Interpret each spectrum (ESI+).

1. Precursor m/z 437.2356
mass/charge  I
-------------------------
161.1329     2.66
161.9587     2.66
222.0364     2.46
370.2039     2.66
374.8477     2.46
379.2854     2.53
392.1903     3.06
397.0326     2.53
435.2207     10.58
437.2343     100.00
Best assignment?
Ion formula probably C18H38NaO10+. Another ion of the same compound would help confirm this. Eluted at 85 s.

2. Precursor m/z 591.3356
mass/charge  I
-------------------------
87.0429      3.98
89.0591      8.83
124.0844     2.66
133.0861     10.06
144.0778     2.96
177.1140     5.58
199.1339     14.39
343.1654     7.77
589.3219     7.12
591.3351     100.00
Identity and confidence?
Fragments with one fitting formula: 133.0861 C6H13O3+, 89.0591 C4H9O2+. No confident formula. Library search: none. Eluted at 172 s.

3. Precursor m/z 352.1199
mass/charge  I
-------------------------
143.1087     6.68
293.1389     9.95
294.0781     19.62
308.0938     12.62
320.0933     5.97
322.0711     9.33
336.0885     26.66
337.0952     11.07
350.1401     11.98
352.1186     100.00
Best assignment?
Ion C20H18NO5+, likely [M+H]+ of C20H17NO5; structure open. Eluted at 173 s.

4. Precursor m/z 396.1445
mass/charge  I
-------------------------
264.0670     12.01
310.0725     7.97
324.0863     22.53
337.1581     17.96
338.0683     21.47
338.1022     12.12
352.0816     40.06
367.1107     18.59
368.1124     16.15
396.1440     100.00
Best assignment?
Precursor loses C2H4 to 368.1124. No confident formula. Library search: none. Eluted at 186 s.

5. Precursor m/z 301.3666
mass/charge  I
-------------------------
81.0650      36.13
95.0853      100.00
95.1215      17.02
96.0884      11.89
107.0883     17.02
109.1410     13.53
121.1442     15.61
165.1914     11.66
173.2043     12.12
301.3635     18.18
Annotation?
Fragments with one fitting formula: 95.0853 C7H11+. No confident formula. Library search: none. Eluted at 336 s.

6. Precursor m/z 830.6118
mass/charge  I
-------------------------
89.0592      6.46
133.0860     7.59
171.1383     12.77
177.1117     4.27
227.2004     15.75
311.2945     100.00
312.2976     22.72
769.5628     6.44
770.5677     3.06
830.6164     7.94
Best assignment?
Fragments with one fitting formula: 171.1383 C10H19O2+, 133.0860 C6H13O3+, 89.0592 C4H9O2+. No confident formula. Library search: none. Eluted at 373 s.

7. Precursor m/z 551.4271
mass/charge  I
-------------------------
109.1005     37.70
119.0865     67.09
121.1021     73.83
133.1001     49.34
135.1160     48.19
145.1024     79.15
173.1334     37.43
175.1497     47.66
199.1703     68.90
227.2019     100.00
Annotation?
Ion formula probably C40H55O+. Eluted at 452 s.

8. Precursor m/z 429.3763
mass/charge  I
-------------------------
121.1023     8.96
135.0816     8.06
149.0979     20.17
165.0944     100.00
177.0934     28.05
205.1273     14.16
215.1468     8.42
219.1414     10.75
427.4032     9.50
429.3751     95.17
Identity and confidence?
The ion is C29H49O2+. This scan alone may not settle the call. Some main peaks are unassigned, so the spectrum may be mixed. Eluted at 533 s.

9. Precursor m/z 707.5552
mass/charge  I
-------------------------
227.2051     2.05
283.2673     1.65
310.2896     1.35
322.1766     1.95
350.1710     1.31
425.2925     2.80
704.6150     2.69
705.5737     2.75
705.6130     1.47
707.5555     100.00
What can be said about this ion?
No confident formula. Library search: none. Eluted at 536 s.

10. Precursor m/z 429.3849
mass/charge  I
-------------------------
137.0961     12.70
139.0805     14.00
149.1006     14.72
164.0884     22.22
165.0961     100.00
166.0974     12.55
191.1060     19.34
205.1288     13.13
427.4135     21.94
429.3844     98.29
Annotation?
Fragments with one fitting formula: 137.0961 C9H13O+. No confident formula. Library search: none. Eluted at 540 s.

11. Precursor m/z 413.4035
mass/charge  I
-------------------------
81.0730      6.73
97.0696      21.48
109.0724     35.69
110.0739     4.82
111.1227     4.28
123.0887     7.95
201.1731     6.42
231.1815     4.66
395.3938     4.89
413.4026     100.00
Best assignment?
No confident formula. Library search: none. Eluted at 555 s.

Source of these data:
Organism or sample type: Homo sapiens
Instrument: maXis
Study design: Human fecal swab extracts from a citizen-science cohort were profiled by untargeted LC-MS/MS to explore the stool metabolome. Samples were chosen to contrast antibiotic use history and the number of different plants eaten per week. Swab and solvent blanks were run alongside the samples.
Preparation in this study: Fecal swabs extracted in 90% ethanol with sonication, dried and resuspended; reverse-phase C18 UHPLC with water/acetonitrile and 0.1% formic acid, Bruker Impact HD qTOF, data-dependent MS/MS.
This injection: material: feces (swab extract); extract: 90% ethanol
Dataset: AMG 500 09202016
